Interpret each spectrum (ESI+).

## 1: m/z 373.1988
* 81.0704  50 "C6H9+"
* 93.0703  43 "C7H9+"
* 95.0859  46 "C7H11+"
* 105.0702  54 "C8H9+"
* 107.0856  67 "C8H11+"
* 119.0860  42 "C9H11+"
* 133.1012  45 "C10H13+"
* 145.1017  62 "C11H13+"
* 147.1170  41 "C11H15+"
* 159.1169  58 "C12H15+"
* 161.1330  52 "C12H17+"
* 173.1331  37 "C13H17+"
* 213.1641  46 "C16H21+"
* 277.1432  237 "C16H21O4+"
* 354.2517  52
* 355.1877  44 "C20H28NaO4+"
* 355.2635  296
* 373.1991  1000 "precursor"
Interpretation: Ion C20H30NaO5+, likely [M+Na]+ of C20H30O5; structure open. Confidence 0.77. RT = 4.0 min

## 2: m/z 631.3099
* 132.0423  171 "C6H7NNaO+"
* 140.0684  59 "C5H11NNaO2+"
* 143.9068  40
* 153.0005  45
* 180.1021  189 "C10H14NO2+"
* 202.0838  635 "C10H13NNaO2+"
* 204.0631  268 "C9H11NNaO3+"
* 205.0698  76
* 206.0793  57 "C9H13NNaO3+"
* 325.1525  227 "C17H22N2NaO3+"
* 327.1305  86
* 329.1470  1000
* 330.1488  55
* 359.6633  45
* 394.8963  44
* 418.2200  42 "C21H33NNaO6+"
Interpretation: Best ion formula, uncertain: C33H44N4NaO7+. Confidence 0.51. RT = 4.2 min.
Candidates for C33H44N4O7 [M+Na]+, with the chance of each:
25% CCC1=C(C)C(Cc2[nH]c(Cc3[nH]c(CC4NC(=O)C(C)=C4CCO)c(C)c3CCC(=O)O)c(CCC(=O)O)c2C)NC1=O
75% something else

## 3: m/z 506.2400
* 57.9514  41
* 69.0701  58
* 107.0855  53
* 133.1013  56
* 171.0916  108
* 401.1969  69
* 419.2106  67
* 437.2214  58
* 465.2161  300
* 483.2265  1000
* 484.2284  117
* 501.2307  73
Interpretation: By mass alone: 171.0916 C11H11N2+, 133.1013 C10H13+, 107.0855 C8H11+, 69.0701 C5H9+. RT = 4.0 min

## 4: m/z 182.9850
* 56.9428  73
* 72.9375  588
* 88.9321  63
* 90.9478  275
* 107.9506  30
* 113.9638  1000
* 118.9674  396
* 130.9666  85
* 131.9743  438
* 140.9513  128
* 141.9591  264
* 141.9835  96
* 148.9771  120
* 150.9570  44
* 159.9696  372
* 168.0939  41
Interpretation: Reads as inorganic or metal-containing ion. Confidence 0.80. RT = 4.2 min

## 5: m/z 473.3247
* 68.0086  61
* 95.0860  95 "C7H11+"
* 121.1014  119 "C9H13+"
* 145.1015  82 "C11H13+"
* 455.3158  118 "C29H43O4+"
* 473.3238  1000 "precursor"
Interpretation: The ion is C29H45O5+. This scan alone may not settle the call. Confidence 0.91. RT = 4.2 min

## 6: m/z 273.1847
* 81.0702  135 "C6H9+"
* 95.0859  152 "C7H11+"
* 105.0700  284 "C8H9+"
* 109.0642  90 "C7H9O+"
* 119.0854  84 "C9H11+"
* 131.0856  141 "C10H11+"
* 133.0651  109 "C9H9O+"
* 133.1008  92 "C10H13+"
* 145.1013  161 "C11H13+"
* 147.1169  110 "C11H15+"
* 171.0810  101 "C12H11O+"
* 171.1163  135 "C13H15+"
* 213.0934  75
* 227.1435  421 "C16H19O+"
* 227.1782  484
* 255.1740  94 "C18H23O+"
* 255.2101  97
* 273.1848  1000 "precursor"
Interpretation: The ion is C18H25O2+. Confidence 1.00. RT = 4.1 min

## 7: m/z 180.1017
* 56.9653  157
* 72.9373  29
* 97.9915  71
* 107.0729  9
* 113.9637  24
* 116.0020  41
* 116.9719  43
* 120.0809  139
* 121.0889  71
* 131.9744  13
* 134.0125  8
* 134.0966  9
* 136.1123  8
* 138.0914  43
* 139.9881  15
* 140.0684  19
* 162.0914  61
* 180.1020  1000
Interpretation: The ion is C10H14NO2+. RT = 4.0 min

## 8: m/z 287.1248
* 81.0701  27 "C6H9+"
* 93.0698  12 "C7H9+"
* 95.0856  58 "C7H11+"
* 109.1012  48 "C8H13+"
* 133.1011  40 "C10H13+"
* 143.0858  11 "C11H11+"
* 145.1013  16 "C11H13+"
* 147.1170  16 "C11H15+"
* 159.1169  30 "C12H15+"
* 162.0915  43
* 171.1167  15 "C13H15+"
* 173.1321  13 "C13H17+"
* 185.1326  12 "C14H17+"
* 186.1036  15 "C13H14O+•"
* 241.1960  45
* 251.1786  11
* 269.1900  29
* 287.1253  1000 "precursor"
Interpretation: Ion C15H20NaO4+, likely [M+Na]+ of C15H20O4; structure open. Confidence 0.72. RT = 4.0 min

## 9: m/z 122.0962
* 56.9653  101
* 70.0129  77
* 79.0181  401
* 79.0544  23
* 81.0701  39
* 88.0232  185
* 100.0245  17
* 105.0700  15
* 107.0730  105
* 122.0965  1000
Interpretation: Ion C8H12N+, likely [M+H]+ of C8H11N; structure open. RT = 4.1 min

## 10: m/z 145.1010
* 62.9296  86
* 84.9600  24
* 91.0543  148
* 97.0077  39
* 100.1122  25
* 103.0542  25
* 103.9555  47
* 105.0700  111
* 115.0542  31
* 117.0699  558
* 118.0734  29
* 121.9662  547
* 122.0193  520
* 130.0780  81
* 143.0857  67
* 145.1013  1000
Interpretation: The ion is C11H13+. RT = 4.0 min

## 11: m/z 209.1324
* 84.9598  245
* 102.9705  39
* 120.9809  16
* 125.9864  41
* 143.9970  56
* 149.0600  46
* 149.0967  18
* 153.0699  20 "C12H9+"
* 165.0698  44 "C13H9+"
* 167.0856  495 "C13H11+"
* 168.0891  23
* 179.0862  77 "C14H11+"
* 180.0936  65 "C14H12+•"
* 181.1014  128 "C14H13+"
* 194.1084  94 "C15H14+•"
* 209.1328  1000 "precursor"
Interpretation: Best ion formula, uncertain: C16H17+. Confidence 0.70. RT = 4.1 min

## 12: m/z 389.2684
* 79.0544  147 "C6H7+"
* 81.0701  190 "C6H9+"
* 95.0857  266 "C7H11+"
* 101.0597  166 "C5H9O2+"
* 107.0855  162 "C8H11+"
* 109.1012  202 "C8H13+"
* 119.0855  158 "C9H11+"
* 133.1014  259 "C10H13+"
* 145.1014  204 "C11H13+"
* 147.1167  156 "C11H15+"
* 157.1014  220 "C12H13+"
* 159.1166  276 "C12H15+"
* 211.1484  157 "C16H19+"
* 227.1797  780 "C17H23+"
* 335.2376  282 "C24H31O+"
* 353.2479  1000 "C24H33O2+"
* 371.2583  770 "C24H35O3+"
* 389.2694  181 "precursor"
Interpretation: Likely CC(CCC(=O)O)C1CCC2C3C(O)C(O)C4CC(O)CCC4(C)C3CC(O)C12C or a close isomer (C24H40O6, [M+H-2H2O]+). Class: Steroids and steroid derivatives. Confidence 0.80. RT = 4.2 min.
Candidates, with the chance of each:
11% 3beta,7alpha,12alpha-Trihydroxychol-5-en-24-oic Acid, CC(CCC(=O)O)C1CCC2C3C(O)C=C4CC(O)CCC4(C)C3CC(O)C12C as [M+H-H2O]+
5% CC(CCC(=O)O)C1CCC2C3C(O)C(O)C4CC(O)CCC4(C)C3CC(O)C12C as [M+H-2H2O]+
4% CC(CCC(=O)O)C1CCC2C3C(=O)C(O)C4CC(O)CCC4(C)C3CCC12C as [M+H-H2O]+
80% something else

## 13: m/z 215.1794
* 56.0088  47
* 93.0699  63 "C7H9+"
* 105.0701  72 "C8H9+"
* 133.1016  265 "C10H13+"
* 145.0829  62
* 145.1012  59 "C11H13+"
* 151.9388  82
* 155.8248  61
* 159.1168  255 "C12H15+"
* 215.1800  1000 "precursor"
Interpretation: Best ion formula, uncertain: C16H23+. Confidence 0.90. RT = 4.1 min

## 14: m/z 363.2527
* 81.0699  165 "C6H9+"
* 107.0858  146 "C8H11+"
* 121.1017  216 "C9H13+"
* 133.1017  129 "C10H13+"
* 135.1166  148 "C10H15+"
* 145.1018  138 "C11H13+"
* 159.1174  231 "C12H15+"
* 253.1956  668 "C19H25+"
* 299.2034  157
* 299.2365  197 "C21H31O+"
* 307.9873  142
* 309.2199  139
* 327.2309  1000 "C22H31O2+"
* 328.2324  174
* 345.1715  133
* 345.2079  239
* 345.2458  444
* 351.4277  123
Interpretation: Ion C22H35O4+, likely [M+H]+ of C22H34O4; structure open. Class: Steroids and steroid derivatives. Confidence 0.71. RT = 4.0 min

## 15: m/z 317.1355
* 81.0700  446 "C6H9+"
* 95.0856  479 "C7H11+"
* 107.0857  345 "C8H11+"
* 119.0854  306 "C9H11+"
* 121.1013  417 "C9H13+"
* 133.1011  367 "C10H13+"
* 135.1170  472 "C10H15+"
* 145.1010  343 "C11H13+"
* 147.1168  430 "C11H15+"
* 159.1169  295 "C12H15+"
* 161.1326  330 "C12H17+"
* 253.1943  395
* 255.2107  368
* 271.2054  365
* 281.2261  590
* 299.1253  454 "C16H20NaO4+"
* 299.2369  760
* 317.1360  1000 "precursor"
Interpretation: Ion C16H22NaO5+, likely [M+Na]+ of C16H22O5; structure open. Confidence 0.78. RT = 4.2 min

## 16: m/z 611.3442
* 83.0860  70 "C6H11+"
* 126.0915  75 "C7H12NO+"
* 139.0984  58 "C6H11N4+"
* 166.0868  78 "C9H12NO2+"
* 180.1019  1000 "C10H14NO2+"
* 181.1052  250
* 287.1391  75 "C16H19N2O3+"
* 303.1702  886 "C17H23N2O3+"
* 319.1648  280 "C17H23N2O4+"
* 344.1722  84 "C16H26NO7+"
* 486.2579  113
Interpretation: Ion C33H47N4O7+, likely [M+H]+ of C33H46N4O7; structure open. Class: Tetrapyrroles and derivatives. This scan alone may not settle the call. Confidence 0.82. RT = 4.1 min

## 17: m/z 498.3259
* 75.0266  1000 "C3H7S+"
* 81.0701  67 "C6H9+"
* 92.0531  269 "C3H10NS+"
* 147.1169  58 "C11H15+"
* 174.0953  71 "C8H16NOS+"
* 209.1327  98 "C16H17+"
* 267.1747  60 "C19H23O+"
* 317.2297  61 "C21H33S+"
* 335.2368  247 "C24H31O+"
* 353.2440  57
* 409.2745  212
* 426.2827  208 "C27H40NOS+"
* 427.2839  214
* 444.2968  61
* 445.2932  60
* 455.1663  52
* 455.2759  227
* 457.2552  66
Interpretation: Ion C27H48NO5S+, likely [M+H]+ of C27H47NO5S; structure open. Class: Steroids and steroid derivatives. This scan alone may not settle the call. Confidence 0.88. RT = 4.2 min.
Candidates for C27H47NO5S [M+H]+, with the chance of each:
11% CSCCNC(=O)CCC(C)C1CCC2C3C(O)C(O)C4CC(O)CCC4(C)C3CC(O)C12C (in silico)
89% something else

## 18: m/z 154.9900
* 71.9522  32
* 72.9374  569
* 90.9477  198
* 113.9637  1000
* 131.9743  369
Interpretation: Reads as inorganic or metal-containing ion. Confidence 0.80. RT = 4.1 min

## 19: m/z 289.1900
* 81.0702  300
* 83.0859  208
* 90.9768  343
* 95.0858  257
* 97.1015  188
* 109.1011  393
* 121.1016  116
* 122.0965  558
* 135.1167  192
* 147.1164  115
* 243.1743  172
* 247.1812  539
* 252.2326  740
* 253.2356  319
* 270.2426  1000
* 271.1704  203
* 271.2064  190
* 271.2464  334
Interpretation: The ion is C17H25N2O2+. This scan alone may not settle the call. RT = 4.1 min

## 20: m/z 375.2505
* 58.9426  6
* 81.0701  8 "C6H9+"
* 105.0703  10 "C8H9+"
* 119.0857  10 "C9H11+"
* 121.1020  12 "C9H13+"
* 356.2679  16
* 357.1684  13
* 357.2067  11
* 357.2419  10 "C21H34NaO3+"
* 375.2527  1000 "precursor"
Interpretation: Best ion formula, uncertain: C21H36NaO4+. This scan alone may not settle the call. Confidence 0.77. RT = 4.2 min.
Candidates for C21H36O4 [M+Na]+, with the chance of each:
14% 9,11-methane-epoxy Prostaglandin F1alpha, CCCCCC(O)C=CC1C2CC(CO2)C1CCCCCCC(=O)O
86% something else

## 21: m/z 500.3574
* 95.0858  59 "C7H11+"
* 113.0962  154 "C7H13O+"
* 159.1171  97 "C12H15+"
* 161.1327  30
* 253.1953  167 "C19H25+"
* 365.2839  112 "C26H37O+"
* 383.2957  37
* 411.2892  684 "C27H39O3+"
* 412.2942  112
* 429.3000  1000 "C27H41O4+"
* 430.3045  154
* 447.3090  109 "C27H43O5+"
Interpretation: Tentatively CC(CCC(=O)C(O)C(O)CO)C1CCC2C3C(O)CC4CC(O)CCC4(C)C3CC(O)C12C or a related isomer (C27H46O7, [M+NH4]+). Class: Steroids and steroid derivatives. Confidence 0.51. RT = 4.1 min

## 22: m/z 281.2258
* 52.0702  52
* 81.0702  81 "C6H9+"
* 91.9107  61
* 95.0852  76 "C7H11+"
* 105.0695  94 "C8H9+"
* 109.1014  78 "C8H13+"
* 118.9994  69
* 133.0652  115
* 145.1010  59 "C11H13+"
* 171.1172  128 "C13H15+"
* 173.1334  82 "C13H17+"
* 245.1541  119
* 281.2256  1000 "precursor"
Interpretation: Best ion formula, uncertain: C21H29+. Confidence 0.70. RT = 4.2 min.
Candidates, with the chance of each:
12% pregnenolone, CC(=O)C1CCC2C3CC=C4CC(O)CCC4(C)C3CCC12C as [M+H-2H2O]+
5% CCC1=CCC2C3CCC4=CCC=CC4(C)C3=CCC12C as [M+H]+
5% C=CC=CC1=C(C)C2(CCCCC2)C2C=C(C)C=CC2C1 as [M+H]+
4% C=C=C(C)C=C(C)CC1(c2ccccc2)CCC(C)CC1 as [M+H]+
74% something else

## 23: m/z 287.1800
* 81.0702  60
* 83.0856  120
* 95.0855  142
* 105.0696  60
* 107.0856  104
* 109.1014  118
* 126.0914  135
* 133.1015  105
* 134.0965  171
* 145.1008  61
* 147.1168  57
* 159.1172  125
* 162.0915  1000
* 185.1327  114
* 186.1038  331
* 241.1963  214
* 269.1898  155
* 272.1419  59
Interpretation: By mass alone: 126.0914 C7H12NO+, 109.1014 C8H13+, 107.0856 C8H11+, 105.0696 C8H9+, 95.0855 C7H11+, 83.0856 C6H11+, 81.0702 C6H9+. RT = 4.0 min

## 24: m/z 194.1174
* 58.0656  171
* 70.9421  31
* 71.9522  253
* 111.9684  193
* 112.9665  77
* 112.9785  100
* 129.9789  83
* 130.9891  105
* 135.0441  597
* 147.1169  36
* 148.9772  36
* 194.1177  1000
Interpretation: Ion C11H16NO2+, likely [M]+ of C11H16NO2; structure open. RT = 4.2 min

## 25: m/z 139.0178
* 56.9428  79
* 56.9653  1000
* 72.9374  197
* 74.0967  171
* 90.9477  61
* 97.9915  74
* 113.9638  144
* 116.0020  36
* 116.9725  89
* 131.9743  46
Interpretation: Reads as inorganic or metal-containing ion. Confidence 0.80. RT = 4.2 min

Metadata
Organism: Rattus norvegicus
MS platform: Q Exactive
Preparation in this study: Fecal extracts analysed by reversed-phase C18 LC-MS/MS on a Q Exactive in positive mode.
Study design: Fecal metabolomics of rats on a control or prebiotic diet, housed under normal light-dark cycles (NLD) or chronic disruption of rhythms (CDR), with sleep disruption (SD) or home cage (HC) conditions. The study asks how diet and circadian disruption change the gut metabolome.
Setting: chronic disruption of rhythms
Material: feces
Treatment: prebiotic diet
Study: ONR Primary - Rat - fecal
Repository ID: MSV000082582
